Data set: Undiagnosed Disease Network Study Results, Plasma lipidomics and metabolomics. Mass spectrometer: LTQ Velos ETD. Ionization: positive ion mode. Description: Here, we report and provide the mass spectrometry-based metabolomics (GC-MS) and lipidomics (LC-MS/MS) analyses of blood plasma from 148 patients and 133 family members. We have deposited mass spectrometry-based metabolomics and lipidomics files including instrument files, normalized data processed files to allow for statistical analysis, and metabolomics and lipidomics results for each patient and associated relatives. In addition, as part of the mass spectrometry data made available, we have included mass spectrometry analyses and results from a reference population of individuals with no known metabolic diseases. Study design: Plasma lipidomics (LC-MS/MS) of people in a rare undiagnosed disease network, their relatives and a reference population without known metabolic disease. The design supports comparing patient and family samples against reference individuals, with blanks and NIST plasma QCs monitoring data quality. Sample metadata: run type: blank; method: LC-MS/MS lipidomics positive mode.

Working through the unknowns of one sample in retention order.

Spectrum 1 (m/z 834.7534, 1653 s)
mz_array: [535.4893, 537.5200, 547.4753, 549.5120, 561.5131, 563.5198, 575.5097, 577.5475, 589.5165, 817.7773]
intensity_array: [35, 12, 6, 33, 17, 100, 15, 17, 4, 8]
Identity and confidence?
Ion formula C52H100NO6+; adduct and structure open. A better scan would help confirm this.

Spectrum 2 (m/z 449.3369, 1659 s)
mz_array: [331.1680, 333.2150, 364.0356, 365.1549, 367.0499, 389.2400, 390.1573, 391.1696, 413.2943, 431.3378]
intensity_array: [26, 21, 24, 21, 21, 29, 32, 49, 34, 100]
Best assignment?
Tentative composition C26H45N2O4+. A better scan would help confirm this. Some main peaks are unassigned, so the spectrum may be mixed.

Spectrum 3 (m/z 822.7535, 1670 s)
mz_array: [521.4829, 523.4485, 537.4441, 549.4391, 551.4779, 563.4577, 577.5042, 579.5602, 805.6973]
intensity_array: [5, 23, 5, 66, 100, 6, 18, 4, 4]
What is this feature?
Ion formula C51H100NO6+; adduct and structure open. Some main peaks are unassigned, so the spectrum may be mixed.

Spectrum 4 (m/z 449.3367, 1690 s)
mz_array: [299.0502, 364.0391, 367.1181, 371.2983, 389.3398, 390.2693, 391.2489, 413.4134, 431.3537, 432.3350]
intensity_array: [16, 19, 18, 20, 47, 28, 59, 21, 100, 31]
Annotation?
Tentative composition C26H45N2O4+. A better scan would help confirm this. Some main peaks are unassigned, so the spectrum may be mixed.

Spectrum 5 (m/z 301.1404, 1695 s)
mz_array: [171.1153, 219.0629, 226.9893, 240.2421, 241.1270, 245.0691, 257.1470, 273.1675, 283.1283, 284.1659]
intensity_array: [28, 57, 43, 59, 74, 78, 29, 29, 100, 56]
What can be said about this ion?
Tentative composition C16H22NaO4+. A better scan would help confirm this.

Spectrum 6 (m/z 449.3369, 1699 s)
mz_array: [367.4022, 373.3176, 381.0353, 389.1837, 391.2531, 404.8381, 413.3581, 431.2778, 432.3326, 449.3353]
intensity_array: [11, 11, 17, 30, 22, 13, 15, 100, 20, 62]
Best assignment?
Tentative composition C26H45N2O4+. A better scan would help confirm this. Some main peaks are unassigned, so the spectrum may be mixed.

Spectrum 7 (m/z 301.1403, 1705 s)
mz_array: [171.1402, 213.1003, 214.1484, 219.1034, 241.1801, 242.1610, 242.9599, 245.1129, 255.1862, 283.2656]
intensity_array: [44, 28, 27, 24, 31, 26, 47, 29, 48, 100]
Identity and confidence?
Tentative composition C16H22NaO4+. A better scan would help confirm this. Some main peaks are unassigned, so the spectrum may be mixed.

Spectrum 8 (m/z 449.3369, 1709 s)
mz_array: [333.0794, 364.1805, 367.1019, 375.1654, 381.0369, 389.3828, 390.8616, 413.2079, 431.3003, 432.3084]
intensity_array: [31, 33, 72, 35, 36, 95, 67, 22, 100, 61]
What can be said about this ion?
Ion formula C26H45N2O4+; adduct and structure open. A better scan would help confirm this. Some main peaks are unassigned, so the spectrum may be mixed.

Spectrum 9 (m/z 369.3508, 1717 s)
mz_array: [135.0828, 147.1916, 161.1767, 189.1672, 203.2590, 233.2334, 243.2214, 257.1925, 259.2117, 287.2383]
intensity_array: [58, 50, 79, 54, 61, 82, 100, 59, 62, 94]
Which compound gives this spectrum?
Ion formula C27H45+; adduct and structure open. A better scan would help confirm this. Some main peaks are unassigned, so the spectrum may be mixed.

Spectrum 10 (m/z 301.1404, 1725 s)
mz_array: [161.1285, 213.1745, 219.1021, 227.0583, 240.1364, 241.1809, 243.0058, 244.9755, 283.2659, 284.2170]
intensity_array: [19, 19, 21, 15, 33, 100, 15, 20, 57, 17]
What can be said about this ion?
Tentative composition C16H22NaO4+. A better scan would help confirm this.

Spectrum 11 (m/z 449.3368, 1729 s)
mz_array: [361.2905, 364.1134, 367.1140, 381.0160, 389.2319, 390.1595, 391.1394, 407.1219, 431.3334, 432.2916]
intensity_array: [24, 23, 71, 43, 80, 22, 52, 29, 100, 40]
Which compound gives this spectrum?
Tentative composition C26H45N2O4+. A better scan would help confirm this. Some main peaks are unassigned, so the spectrum may be mixed.

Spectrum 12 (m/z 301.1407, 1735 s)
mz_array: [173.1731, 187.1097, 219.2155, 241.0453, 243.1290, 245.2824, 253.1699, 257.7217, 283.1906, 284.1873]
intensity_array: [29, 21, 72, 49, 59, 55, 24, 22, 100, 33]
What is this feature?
Tentative composition C16H22NaO4+. A better scan would help confirm this. Some main peaks are unassigned, so the spectrum may be mixed.

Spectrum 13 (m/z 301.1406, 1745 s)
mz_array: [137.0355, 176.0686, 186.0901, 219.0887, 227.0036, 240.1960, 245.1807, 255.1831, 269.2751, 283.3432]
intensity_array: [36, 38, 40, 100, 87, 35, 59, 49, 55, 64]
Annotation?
Tentative composition C16H22NaO4+. A better scan would help confirm this. Some main peaks are unassigned, so the spectrum may be mixed.

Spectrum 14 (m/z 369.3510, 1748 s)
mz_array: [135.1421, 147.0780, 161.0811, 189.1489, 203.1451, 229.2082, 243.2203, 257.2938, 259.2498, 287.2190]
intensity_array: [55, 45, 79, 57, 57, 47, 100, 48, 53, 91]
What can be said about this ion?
Ion formula C27H45+; adduct and structure open. A better scan would help confirm this. Some main peaks are unassigned, so the spectrum may be mixed.

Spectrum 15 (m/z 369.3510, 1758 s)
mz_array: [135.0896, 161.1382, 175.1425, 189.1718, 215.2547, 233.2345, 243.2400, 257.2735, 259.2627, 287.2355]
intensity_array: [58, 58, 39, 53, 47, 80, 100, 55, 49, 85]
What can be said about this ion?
Tentative composition C27H45+. A better scan would help confirm this. Some main peaks are unassigned, so the spectrum may be mixed.
